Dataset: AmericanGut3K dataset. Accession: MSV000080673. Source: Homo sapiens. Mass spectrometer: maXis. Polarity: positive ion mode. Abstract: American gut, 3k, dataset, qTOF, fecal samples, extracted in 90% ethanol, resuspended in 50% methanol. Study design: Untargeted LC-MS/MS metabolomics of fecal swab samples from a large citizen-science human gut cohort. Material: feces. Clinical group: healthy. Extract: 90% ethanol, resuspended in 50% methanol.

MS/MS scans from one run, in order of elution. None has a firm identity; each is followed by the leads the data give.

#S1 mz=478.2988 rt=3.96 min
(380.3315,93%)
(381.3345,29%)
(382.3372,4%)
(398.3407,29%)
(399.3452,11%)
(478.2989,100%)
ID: Peaks explained: 398.3407 C27H44NO+, 380.3315 C27H42N+. Best ion formula, uncertain: C27H44NO4S+. Class: Steroids and steroid derivatives. (p = 0.63)

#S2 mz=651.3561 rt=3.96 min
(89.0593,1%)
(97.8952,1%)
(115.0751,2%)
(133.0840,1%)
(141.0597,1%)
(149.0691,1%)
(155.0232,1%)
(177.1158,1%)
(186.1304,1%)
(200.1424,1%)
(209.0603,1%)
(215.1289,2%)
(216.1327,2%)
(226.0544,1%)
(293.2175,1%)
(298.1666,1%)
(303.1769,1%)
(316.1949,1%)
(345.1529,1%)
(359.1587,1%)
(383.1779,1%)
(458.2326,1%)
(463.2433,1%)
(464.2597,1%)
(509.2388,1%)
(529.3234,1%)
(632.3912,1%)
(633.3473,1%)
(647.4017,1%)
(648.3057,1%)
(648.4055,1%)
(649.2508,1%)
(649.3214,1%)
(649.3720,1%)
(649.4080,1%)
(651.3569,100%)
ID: Best ion formula, uncertain: C29H56NaO14+. Another ion of the same compound would help confirm this.

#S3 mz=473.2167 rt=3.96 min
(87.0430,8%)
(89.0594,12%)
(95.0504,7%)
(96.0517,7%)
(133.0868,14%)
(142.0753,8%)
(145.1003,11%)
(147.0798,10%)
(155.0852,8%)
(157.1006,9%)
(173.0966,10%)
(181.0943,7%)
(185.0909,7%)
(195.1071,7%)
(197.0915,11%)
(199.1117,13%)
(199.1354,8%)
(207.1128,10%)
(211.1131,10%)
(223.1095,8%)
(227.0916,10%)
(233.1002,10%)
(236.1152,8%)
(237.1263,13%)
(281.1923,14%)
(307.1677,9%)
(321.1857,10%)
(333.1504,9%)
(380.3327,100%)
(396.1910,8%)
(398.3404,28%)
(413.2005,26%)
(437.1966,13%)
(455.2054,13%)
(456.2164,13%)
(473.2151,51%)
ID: Best ion formula, uncertain: C26H33O8+. This scan alone may not settle the call.

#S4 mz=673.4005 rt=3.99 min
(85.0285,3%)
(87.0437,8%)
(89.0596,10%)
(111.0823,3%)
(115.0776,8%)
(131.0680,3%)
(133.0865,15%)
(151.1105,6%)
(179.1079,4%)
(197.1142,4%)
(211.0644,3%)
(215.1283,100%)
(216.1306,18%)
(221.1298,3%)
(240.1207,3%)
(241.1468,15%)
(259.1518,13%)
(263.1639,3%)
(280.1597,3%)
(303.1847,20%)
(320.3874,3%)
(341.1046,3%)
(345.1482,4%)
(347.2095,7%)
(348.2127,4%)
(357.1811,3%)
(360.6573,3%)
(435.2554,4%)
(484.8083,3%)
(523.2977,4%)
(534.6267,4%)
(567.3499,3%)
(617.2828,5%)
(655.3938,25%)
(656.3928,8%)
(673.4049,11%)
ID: Best ion formula, uncertain: C31H61O15+. This scan alone may not settle the call. (p = 0.81).
Chance of each structure for C31H60O15 [M+H]+: C#CCOCCOCCOCCOCCOCCOCCOCCOCCOCCOCCOCCOCCOCCOCCO 0.10; none of these 0.90

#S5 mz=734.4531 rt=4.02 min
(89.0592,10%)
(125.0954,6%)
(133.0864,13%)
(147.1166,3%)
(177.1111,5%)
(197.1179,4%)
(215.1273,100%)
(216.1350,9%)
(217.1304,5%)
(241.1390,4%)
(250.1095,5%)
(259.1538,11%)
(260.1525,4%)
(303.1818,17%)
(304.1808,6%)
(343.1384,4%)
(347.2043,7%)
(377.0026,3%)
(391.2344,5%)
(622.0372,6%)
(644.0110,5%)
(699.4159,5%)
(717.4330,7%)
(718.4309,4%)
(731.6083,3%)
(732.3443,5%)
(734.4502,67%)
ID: C33H68NO16+; most likely C33H64O16 as [M+NH4]+. No structure assigned. (p = 0.82)

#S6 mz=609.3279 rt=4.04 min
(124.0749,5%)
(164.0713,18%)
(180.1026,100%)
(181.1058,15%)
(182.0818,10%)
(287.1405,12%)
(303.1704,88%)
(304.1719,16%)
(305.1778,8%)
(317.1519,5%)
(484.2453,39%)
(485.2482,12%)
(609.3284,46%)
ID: C33H45N4O7+; most likely C33H44N4O7 as [M+H]+. No structure assigned. Class: Tetrapyrroles and derivatives. (p = 0.84).
Chance of each structure for C33H44N4O7 [M+H]+: CCC1=C(C)C(Cc2[nH]c(Cc3[nH]c(CC4NC(=O)C(C)=C4CCO)c(C)c3CCC(=O)O)c(CCC(=O)O)c2C)NC1=O 0.30; CC=C1C(=O)NC(Cc2[nH]c(Cc3[nH]c(=CC4NC(=O)C(C)C4CC)c(=CO)c3CCC(=O)O)c(CCC(=O)O)c2C)C1C 0.04; CCC1C(=O)NC(Cc2[nH]c(Cc3[nH]c(C=C4NC(=O)C(C)C4CC)c(C)c3CCC(=O)O)c(CCC(=O)O)c2C)C1=CO 0.04; none of these 0.62

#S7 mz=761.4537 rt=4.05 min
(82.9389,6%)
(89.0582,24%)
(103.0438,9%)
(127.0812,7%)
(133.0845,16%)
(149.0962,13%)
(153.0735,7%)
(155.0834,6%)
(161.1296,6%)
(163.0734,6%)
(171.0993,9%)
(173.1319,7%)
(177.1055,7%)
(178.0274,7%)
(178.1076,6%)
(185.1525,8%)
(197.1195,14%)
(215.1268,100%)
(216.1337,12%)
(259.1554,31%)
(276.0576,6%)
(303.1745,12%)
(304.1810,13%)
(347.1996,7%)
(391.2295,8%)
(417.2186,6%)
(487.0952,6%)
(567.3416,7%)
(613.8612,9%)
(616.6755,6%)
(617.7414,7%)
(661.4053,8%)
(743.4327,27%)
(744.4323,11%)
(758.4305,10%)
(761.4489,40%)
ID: Composition C35H69O17+; not identified further. This scan alone may not settle the call.

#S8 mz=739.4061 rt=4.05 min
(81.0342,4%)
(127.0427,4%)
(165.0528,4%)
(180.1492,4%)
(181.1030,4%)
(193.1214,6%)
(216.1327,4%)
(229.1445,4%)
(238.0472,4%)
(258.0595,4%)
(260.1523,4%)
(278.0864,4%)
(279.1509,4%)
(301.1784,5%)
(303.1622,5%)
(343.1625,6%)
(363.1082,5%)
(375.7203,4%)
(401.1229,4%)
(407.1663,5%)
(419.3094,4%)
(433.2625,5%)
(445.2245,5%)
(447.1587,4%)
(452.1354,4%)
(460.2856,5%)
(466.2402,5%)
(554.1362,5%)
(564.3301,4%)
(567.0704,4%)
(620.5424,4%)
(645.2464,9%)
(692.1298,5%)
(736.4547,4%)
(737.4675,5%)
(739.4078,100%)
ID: Best ion formula, uncertain: C33H64NaO16+. Another ion of the same compound would help confirm this.

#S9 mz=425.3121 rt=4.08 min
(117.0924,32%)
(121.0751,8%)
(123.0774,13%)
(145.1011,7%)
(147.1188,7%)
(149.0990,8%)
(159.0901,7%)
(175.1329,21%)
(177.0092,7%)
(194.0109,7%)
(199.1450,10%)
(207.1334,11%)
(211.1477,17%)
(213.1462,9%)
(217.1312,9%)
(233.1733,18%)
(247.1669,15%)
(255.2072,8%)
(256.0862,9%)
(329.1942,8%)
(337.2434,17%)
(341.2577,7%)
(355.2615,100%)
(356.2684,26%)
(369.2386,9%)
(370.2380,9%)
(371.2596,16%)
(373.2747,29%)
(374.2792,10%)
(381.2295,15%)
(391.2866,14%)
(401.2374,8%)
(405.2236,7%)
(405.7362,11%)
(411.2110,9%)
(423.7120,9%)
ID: Best ion formula, uncertain: C21H45O8+. This scan alone may not settle the call. Some main peaks are unassigned, so the spectrum may be mixed.

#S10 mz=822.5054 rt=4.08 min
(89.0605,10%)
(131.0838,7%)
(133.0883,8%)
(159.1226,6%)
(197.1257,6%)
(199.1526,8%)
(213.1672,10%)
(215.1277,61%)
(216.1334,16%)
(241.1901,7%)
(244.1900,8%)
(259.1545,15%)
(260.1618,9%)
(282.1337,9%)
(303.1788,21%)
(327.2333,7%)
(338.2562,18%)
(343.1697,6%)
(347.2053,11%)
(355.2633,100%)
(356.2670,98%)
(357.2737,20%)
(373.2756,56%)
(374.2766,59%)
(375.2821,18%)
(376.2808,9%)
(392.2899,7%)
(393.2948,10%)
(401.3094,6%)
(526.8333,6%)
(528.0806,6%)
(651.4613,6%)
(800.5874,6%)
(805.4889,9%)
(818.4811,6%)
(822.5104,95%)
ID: Composition C37H76NO18+; not identified further. This scan alone may not settle the call.

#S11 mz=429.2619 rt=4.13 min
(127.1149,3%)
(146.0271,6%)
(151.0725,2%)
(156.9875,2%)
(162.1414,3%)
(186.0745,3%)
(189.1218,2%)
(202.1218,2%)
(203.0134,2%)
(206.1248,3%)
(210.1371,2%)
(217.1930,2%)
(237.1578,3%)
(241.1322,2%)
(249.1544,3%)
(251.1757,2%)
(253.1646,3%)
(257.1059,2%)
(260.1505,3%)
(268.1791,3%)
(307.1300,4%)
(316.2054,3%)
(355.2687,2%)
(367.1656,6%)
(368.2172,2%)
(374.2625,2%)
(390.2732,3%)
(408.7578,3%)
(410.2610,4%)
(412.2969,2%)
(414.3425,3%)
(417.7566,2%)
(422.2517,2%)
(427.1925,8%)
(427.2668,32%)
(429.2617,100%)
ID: Best ion formula, uncertain: C24H38NaO5+. This scan alone may not settle the call.

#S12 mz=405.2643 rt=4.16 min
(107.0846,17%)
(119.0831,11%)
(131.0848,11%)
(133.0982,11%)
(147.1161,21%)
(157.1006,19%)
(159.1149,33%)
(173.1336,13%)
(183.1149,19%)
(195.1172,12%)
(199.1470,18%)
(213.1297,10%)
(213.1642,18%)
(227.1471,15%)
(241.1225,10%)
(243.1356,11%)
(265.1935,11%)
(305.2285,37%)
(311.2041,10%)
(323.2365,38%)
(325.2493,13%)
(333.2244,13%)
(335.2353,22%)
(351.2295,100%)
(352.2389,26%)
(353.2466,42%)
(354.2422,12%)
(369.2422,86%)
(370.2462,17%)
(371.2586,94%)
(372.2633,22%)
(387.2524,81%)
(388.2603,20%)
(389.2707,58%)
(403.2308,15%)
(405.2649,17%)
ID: C24H37O5+; most likely C24H36O5 as [M+H]+. No structure assigned.

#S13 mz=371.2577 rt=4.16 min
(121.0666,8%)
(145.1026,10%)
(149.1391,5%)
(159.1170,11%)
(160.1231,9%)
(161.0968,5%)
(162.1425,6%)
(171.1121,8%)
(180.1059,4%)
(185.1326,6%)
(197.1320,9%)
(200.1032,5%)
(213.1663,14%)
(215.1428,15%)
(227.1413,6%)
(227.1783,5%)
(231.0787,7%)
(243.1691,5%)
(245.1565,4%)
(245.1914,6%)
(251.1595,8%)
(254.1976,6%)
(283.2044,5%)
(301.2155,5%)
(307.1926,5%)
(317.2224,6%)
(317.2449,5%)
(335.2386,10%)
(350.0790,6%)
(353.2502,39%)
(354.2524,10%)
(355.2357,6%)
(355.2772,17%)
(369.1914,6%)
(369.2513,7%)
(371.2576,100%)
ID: Composition C24H35O3+; not identified further.

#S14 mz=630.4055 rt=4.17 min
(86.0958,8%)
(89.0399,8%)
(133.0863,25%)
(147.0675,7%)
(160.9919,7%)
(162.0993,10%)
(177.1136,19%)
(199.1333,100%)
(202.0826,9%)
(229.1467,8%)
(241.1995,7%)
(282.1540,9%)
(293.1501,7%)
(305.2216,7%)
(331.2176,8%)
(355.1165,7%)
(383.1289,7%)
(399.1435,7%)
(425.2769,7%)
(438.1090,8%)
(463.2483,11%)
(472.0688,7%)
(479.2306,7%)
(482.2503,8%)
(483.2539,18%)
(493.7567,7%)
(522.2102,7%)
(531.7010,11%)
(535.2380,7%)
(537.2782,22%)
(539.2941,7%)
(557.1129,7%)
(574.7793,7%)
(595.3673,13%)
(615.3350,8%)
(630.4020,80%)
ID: Neutral losses: H2O + NH3 to 595.3673. Low-mass fragments fit 133.0863 C6H13O3+, 86.0958 C5H12N+.

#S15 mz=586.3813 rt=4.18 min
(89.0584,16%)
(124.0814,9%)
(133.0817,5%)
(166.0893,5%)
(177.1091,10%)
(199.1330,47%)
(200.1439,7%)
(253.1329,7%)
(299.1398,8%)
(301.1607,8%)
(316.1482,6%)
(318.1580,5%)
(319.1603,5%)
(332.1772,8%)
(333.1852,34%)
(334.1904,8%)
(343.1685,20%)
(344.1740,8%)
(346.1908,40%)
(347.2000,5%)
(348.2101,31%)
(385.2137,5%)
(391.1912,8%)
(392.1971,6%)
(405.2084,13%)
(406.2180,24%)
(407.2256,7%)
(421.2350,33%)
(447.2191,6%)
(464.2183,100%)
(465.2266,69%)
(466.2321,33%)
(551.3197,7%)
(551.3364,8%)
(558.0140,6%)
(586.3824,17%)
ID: Best ion formula, uncertain: C27H56NO12+. This scan alone may not settle the call. Some main peaks are unassigned, so the spectrum may be mixed.

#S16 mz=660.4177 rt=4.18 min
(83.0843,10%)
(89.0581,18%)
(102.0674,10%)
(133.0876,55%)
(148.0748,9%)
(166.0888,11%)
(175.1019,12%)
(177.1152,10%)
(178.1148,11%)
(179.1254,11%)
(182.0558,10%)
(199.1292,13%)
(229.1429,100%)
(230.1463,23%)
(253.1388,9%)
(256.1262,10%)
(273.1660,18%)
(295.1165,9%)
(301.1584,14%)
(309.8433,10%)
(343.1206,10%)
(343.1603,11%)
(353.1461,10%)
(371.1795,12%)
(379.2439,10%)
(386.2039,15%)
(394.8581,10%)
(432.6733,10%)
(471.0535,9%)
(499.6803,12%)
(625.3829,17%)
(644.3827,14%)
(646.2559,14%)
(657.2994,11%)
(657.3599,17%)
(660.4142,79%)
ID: Best ion formula, uncertain: C30H62NO14+.
